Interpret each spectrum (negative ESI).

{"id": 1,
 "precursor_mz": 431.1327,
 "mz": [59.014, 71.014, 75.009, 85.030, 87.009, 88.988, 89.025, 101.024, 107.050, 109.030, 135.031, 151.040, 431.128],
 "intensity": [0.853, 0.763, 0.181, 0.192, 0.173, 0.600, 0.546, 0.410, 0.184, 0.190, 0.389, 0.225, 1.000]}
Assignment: Small ions: 151.040 C8H7O3-, 109.030 C6H5O2-, 107.050 C7H7O-, 89.025 C3H5O3-, 87.009 C3H3O3-, 85.030 C4H5O2-, 75.009 C2H3O3-, 71.014 C3H3O2-, 59.014 C2H3O2-. Energy setting: 27.5.

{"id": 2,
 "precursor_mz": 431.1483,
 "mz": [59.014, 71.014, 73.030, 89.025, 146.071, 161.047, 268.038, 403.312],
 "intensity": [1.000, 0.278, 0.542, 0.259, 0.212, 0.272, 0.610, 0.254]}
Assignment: Small ions: 161.047 C7H5N4O-, 89.025 C3H5O3-, 73.030 C3H5O2-, 71.014 C3H3O2-, 59.014 C2H3O2-. Energy setting: 27.5.

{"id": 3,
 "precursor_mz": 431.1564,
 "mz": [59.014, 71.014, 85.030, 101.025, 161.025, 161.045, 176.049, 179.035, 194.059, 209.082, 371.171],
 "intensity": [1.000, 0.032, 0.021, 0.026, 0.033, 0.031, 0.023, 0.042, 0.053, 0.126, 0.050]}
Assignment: Likely Syringin, COc1cc(C=CCO)cc(OC)c1OC1OC(CO)C(O)C(O)C1O or a close isomer (C17H24O9, [M+CH3COO]-). Likely class: Organooxygen compounds. Energy setting: 27.5.
Structure candidates for C17H24O9 [M+CH3COO]-, most likely first: Syringin, COc1cc(C=CCO)cc(OC)c1OC1OC(CO)C(O)C(O)C1O (71%) | COc1ccc(C=CCO)c(OC)c1OC1OC(CO)C(O)C(O)C1O (5%) | COc1cc(C=CCO)c(OC)c(OC2OC(CO)C(O)C(O)C2O)c1 (4%) | none of these (20%)
Annotated peaks: m/z 59.014 C2H3O2- | m/z 179.035 C9H7O4- | m/z 209.082 C11H13O4-

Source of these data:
Source given for the study: Platycodon grandiflorus
Mass spectrometer: Q Exactive
Dataset: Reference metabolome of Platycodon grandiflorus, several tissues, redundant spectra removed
